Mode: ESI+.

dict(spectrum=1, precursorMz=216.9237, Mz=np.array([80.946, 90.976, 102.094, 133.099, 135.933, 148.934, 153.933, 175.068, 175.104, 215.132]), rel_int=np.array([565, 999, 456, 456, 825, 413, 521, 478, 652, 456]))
Probably not a sample metabolite as such: salt cluster ion, C2O2ClF3Na3+. This scan alone may not settle the call. Eluted at 822 s.

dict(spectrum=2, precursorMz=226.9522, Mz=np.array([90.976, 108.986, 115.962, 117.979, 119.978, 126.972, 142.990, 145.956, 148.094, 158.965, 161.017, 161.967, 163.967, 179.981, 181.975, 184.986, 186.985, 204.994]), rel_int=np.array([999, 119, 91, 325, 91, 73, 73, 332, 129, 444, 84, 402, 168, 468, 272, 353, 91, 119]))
Likely inorganic or metal-containing ion. Eluted at 831 s.

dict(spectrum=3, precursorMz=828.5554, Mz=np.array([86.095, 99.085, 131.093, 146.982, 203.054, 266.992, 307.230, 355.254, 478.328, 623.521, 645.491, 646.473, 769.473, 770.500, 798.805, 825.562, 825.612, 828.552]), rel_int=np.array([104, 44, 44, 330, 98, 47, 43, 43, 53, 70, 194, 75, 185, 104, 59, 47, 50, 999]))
Ion formula probably C46H80NNaO8P+. Eluted at 813 s.

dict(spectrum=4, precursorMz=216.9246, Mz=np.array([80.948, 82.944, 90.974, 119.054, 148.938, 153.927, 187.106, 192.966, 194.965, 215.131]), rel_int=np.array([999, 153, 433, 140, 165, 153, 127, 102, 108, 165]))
Probably not a sample metabolite as such: salt cluster ion, C2O2ClF3Na3+. Eluted at 827 s.

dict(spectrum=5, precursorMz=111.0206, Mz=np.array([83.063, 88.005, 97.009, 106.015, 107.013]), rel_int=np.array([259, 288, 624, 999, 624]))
Ion formula probably C2H8O3P+. This scan alone may not settle the call. Some main peaks are unassigned, so the spectrum may be mixed. Eluted at 821 s.

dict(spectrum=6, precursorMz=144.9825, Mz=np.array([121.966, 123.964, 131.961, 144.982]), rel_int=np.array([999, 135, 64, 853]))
Likely inorganic or metal-containing ion. Eluted at 825 s.

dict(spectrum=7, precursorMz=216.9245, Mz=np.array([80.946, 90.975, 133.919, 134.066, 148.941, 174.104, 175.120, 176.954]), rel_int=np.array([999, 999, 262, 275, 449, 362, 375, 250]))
Likely inorganic or metal-containing ion. Eluted at 825 s.

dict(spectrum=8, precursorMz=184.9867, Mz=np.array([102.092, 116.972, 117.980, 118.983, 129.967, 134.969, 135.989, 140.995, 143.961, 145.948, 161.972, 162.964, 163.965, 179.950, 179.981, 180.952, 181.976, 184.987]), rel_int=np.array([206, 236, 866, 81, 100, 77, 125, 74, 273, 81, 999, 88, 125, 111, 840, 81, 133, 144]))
Likely inorganic or metal-containing ion. Eluted at 834 s.

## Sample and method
Organism: Mus musculus
Mass spectrometer: Bruker impact HD (Q-TOF)
Preparation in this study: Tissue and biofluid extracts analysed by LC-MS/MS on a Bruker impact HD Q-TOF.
Sample: treatment: saline (vehicle control); material: maternal brain; time: embryonic day 17.5
Project: Maternal and fetal metabolites during MIA (mouse) E17.5
